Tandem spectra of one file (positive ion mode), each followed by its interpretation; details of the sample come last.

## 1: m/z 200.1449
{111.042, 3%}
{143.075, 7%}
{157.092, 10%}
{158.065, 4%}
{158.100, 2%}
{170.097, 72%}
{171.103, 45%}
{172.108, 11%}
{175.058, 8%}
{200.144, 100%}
Fragments with one fitting formula: 170.097 C12H12N+. Candidate ion formulas, none certain: C14H18N+, score 0.59. The first would be C14H17N as [M+H]+. Retention time: 310 s.

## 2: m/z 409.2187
{157.104, 12%}
{159.119, 12%}
{161.129, 10%}
{162.998, 28%}
{181.013, 18%} C8H5O5+
{199.021, 100%} C6H8NaO6+
{227.136, 10%}
{233.187, 29%} C14H26NaO+ loss of C6H8O6
{253.194, 12%}
{407.240, 15%}
Best ion formula, uncertain: C20H34NaO7+. This scan alone may not settle the call. Retention time: 314 s.

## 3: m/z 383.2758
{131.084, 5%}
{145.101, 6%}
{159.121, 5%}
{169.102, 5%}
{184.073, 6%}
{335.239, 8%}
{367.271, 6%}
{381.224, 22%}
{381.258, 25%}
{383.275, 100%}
The ion is C20H40NaO5+. Another ion of the same compound would help confirm this. Retention time: 317 s.

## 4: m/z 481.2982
{135.116, 42%} C10H15+
{161.133, 44%} C12H17+
{189.163, 49%} C14H21+
{201.165, 55%} C15H21+
{203.182, 48%} C12H27S+
{215.181, 83%} C13H27S+
{341.286, 48%} C21H41OS+ loss of C6H4O4
{401.340, 100%} C27H45O2+ loss of SO3
{409.309, 50%}
{443.275, 42%}
Likely formula C27H48O7S ([M+H-2H2O]+, ion C27H45O5S+). Class: Steroids and steroid derivatives. This scan alone may not settle the call. Retention time: 318 s.

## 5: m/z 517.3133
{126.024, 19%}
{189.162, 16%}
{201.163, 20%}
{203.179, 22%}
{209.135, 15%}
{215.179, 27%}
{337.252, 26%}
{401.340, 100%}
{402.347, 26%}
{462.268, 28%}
Neutral losses: C6H12O6 to 337.252. Retention time: 318 s.

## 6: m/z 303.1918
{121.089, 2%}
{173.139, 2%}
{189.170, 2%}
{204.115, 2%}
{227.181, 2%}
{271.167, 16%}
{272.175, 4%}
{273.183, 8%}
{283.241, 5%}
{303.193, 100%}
Neutral losses: CH2O to 273.183, CH4O to 271.167. Retention time: 340 s.

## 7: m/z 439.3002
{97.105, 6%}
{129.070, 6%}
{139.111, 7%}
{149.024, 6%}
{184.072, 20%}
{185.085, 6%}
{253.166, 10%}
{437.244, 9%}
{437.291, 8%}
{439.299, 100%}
Fragments with one fitting formula: 129.070 C10H9+. Retention time: 377 s.

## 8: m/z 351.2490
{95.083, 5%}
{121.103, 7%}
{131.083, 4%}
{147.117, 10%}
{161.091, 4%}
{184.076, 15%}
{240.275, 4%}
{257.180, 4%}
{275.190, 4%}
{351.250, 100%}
Fragments with one fitting formula: 161.091 C6H13N2O3+, 147.117 C11H15+. Retention time: 379 s.

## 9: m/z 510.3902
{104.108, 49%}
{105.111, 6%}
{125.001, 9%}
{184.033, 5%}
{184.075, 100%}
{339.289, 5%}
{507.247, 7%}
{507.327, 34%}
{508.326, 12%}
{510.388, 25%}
The ion is C26H57NO6P+. Retention time: 395 s.

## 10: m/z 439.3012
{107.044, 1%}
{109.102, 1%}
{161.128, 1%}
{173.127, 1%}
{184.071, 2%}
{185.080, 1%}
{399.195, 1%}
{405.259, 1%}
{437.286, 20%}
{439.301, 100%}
Fragments with one fitting formula: 109.102 C8H13+. Retention time: 404 s.

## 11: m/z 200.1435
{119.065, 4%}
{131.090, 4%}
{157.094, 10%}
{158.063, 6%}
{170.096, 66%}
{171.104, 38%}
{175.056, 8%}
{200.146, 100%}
Candidate ion formulas, none certain: C14H18N+, score 0.86. The first would be C14H17N as [M+H]+. Retention time: 415 s.

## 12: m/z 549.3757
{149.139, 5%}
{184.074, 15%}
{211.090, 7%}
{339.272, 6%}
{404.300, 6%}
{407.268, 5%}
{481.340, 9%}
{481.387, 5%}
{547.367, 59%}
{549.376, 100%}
Fragments with one fitting formula: 149.139 C5H17N4O+. Retention time: 467 s.

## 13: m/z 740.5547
{146.983, 24%} C4H4O4P+
{184.072, 80%} C5H15NO4P+
{413.264, 100%} C19H42O7P+
{414.260, 23%} C18H41NO7P+
{557.485, 17%}
{681.484, 30%} C39H70O7P+ loss of C3H9N
{682.491, 16%}
{737.466, 15%}
{737.566, 13%}
{740.562, 14%} C42H79NO7P+ precursor
Tentatively the lipid PC O-34:4 (C42H78NO7P, [M+H]+). This scan alone may not settle the call. Retention time: 490 s.

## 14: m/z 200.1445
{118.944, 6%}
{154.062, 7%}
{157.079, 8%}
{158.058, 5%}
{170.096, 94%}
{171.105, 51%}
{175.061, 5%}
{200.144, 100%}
Fragments with one fitting formula: 170.096 C12H12N+. Candidate ion formulas, none certain: C14H18N+, score 0.70. The first would be C14H17N as [M+H]+. Retention time: 501 s.

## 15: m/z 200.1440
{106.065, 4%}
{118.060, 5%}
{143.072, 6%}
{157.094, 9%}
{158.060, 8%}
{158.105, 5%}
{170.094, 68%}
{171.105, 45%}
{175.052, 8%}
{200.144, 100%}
Best ion formula, uncertain: C14H18N+. The call may need more than this one scan. Retention time: 513 s.

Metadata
Source given for the study: animalia
Acquired on: maXis
Preparation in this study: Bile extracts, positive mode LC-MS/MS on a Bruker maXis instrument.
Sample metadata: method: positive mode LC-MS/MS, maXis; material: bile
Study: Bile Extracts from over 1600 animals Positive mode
Tags: Bile Acids, Animals, Bile Salts
Repository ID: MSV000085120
